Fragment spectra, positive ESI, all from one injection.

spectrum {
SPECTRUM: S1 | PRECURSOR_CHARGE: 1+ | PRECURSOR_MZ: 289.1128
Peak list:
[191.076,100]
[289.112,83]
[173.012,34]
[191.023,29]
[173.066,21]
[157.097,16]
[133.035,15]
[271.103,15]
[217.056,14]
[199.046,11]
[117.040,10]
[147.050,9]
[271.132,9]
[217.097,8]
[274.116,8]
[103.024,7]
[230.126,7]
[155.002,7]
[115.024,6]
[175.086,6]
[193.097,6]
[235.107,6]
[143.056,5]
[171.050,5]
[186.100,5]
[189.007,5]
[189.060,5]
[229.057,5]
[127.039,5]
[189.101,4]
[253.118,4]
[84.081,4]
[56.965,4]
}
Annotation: Losses from the precursor: H2O to 271.103. Fragments with one fitting formula: 157.097 C7H13N2O2+. RT = 0.4 min

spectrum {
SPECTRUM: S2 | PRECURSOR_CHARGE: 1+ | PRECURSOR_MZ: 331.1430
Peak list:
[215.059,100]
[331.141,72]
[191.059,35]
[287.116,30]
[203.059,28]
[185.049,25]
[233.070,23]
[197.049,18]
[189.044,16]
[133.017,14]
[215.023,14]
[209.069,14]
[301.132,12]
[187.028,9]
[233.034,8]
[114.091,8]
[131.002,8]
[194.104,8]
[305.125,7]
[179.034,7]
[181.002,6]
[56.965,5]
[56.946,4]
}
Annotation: Losses from the precursor: CH2O to 301.132. Fragments with one fitting formula: 114.091 C6H12NO+. RT = 0.6 min

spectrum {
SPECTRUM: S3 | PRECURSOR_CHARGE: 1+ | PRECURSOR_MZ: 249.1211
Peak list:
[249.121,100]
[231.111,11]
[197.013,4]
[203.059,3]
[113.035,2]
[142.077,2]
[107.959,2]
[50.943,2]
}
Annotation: Ion formula probably C11H18N2NaO3+. Confidence 0.58. RT = 1.0 min.
Assigned peaks: 249.121 = precursor; 231.111 = C11H16N2NaO2+ (H2O lost)

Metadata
Organism or sample type: Homo sapiens
Acquired on: Q Exactive
Study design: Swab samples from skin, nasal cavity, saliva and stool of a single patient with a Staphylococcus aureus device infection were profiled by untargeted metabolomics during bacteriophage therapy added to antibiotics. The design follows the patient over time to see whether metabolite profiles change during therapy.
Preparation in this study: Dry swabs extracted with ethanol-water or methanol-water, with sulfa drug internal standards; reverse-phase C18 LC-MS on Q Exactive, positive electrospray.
Run details: time: day 8; method: C18 reverse phase, positive ESI, Q Exactive; clinical group: Staphylococcus aureus device infection; extract: ethanol-water (9:1); material: feces swab; treatment: bacteriophage therapy with antibiotics
Title: Bacteriophage
Tags: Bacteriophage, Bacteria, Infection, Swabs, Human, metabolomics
